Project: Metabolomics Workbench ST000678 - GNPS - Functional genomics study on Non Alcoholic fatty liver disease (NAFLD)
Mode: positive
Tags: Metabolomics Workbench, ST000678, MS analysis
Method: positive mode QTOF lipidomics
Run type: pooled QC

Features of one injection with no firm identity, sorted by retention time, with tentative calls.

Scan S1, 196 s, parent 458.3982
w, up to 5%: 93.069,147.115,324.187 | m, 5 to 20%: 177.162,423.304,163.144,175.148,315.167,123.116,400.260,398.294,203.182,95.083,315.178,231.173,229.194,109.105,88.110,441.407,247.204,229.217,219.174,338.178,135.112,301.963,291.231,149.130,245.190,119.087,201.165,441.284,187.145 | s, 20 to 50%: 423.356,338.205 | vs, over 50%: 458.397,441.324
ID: Best ion formula, uncertain: C30H52NO2+.

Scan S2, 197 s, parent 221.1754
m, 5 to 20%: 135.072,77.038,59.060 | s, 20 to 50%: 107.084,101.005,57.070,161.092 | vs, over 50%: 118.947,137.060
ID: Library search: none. No confident formula. Fragments with one fitting formula: 59.060 C2H7N2+, 57.070 C4H9+.

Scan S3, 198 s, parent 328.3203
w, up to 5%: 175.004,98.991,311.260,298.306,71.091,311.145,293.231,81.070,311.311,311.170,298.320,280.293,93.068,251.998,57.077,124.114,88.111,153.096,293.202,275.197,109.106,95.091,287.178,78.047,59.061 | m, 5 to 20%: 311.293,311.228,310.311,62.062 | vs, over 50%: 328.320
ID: Tentatively NAE 18:0, CCCCCCCCCCCCCCCCCC(=O)NCCO or a related isomer (C20H41NO2, [M+H]+).

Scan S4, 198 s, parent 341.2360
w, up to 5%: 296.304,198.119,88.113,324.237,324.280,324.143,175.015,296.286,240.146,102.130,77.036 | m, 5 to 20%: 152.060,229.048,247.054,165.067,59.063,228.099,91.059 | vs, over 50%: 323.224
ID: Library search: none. Ranked ion formulas (unconfirmed): C18H34N2O2P+ (score 0.11, explains 31%). Mass differences fit H2O to 323.224.

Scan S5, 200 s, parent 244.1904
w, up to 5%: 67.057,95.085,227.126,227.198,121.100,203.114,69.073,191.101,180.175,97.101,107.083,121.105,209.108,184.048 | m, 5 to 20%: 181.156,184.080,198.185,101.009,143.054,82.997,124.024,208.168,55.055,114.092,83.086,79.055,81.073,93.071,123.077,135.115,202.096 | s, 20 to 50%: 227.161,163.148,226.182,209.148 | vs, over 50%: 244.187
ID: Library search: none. No confident formula. Mass differences fit 2 H2O to 208.168, CH2O2 to 198.185. Fragments with one fitting formula: 97.101 C7H13+, 83.086 C6H11+, 55.055 C4H7+.

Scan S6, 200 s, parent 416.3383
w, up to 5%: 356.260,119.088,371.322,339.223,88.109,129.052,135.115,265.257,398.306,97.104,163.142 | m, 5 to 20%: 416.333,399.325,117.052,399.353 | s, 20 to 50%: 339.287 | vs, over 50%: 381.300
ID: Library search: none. Ranked ion formulas (unconfirmed): C23H46NO5+ (score 0.58, explains 42%). Assuming C23H46NO5+: fragments: 381.300 C23H41O4+, 339.287 C21H39O3+. Mass differences fit H2O + NH3 to 381.300.

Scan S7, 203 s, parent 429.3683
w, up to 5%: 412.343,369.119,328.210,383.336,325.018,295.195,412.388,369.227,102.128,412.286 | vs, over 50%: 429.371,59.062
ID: Composition C24H49N2O4+; not identified further. Another ion of the same compound would help confirm this.

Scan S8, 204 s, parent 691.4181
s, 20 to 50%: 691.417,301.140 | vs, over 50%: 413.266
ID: Composition C40H60NaO8+; not identified further. A better scan would help confirm this.
Peaks:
301.140 C16H22NaO4+
691.417 C40H60NaO8+ (precursor)

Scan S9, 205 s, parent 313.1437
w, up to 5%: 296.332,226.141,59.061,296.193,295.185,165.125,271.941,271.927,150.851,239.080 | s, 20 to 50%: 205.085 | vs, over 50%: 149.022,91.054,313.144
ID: Likely Benzyl butyl phthalate, CCCCOC(=O)c1ccccc1C(=O)OCc1ccccc1 or a close isomer (C19H20O4, [M+H]+).
Peaks:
91.054 C7H7+
149.022 C8H5O3+
205.085 C12H13O3+
313.144 C19H21O4+ (precursor)
Ranked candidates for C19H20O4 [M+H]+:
Benzyl butyl phthalate, CCCCOC(=O)c1ccccc1C(=O)OCc1ccccc1 (0.45)
other (0.55)

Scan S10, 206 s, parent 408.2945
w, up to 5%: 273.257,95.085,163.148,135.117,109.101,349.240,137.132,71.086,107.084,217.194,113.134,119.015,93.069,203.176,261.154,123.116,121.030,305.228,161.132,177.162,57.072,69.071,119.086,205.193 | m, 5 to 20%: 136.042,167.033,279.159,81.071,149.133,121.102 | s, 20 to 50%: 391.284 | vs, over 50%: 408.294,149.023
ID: Best ion formula, uncertain: C24H42NO2S+. Some main peaks are unassigned, so the spectrum may be mixed.

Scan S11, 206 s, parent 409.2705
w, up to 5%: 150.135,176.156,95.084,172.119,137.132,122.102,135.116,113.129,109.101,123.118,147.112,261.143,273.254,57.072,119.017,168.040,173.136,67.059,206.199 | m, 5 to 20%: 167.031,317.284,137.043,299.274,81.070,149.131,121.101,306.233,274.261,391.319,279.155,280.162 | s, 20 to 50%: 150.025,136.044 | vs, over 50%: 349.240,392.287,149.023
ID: Best ion formula, uncertain: C22H42KO4+. Another ion of the same compound would help confirm this.

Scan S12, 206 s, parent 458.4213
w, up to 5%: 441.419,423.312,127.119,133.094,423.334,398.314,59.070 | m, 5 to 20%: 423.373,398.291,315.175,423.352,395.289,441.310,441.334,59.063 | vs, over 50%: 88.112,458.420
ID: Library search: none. Ranked ion formulas (unconfirmed): C27H56NO4+ (score 0.24, explains 32%). Fragments with one fitting formula: 88.112 C5H14N+.

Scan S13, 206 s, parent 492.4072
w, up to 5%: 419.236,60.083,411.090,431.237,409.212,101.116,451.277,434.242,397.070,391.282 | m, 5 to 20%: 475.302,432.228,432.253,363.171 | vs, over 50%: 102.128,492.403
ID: Best ion formula, uncertain: C30H54NO4+. A better scan would help confirm this.

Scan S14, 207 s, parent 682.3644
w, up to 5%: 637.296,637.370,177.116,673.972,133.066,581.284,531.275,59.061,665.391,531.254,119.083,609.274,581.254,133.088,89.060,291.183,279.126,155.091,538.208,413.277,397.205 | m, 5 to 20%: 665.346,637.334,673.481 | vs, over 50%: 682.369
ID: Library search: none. No confident formula. Fragments with one fitting formula: 89.060 C4H9O2+, 59.061 C2H7N2+.

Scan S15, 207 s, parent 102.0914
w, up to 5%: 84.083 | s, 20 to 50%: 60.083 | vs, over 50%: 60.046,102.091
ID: Best ion formula, uncertain: C5H12NO+.
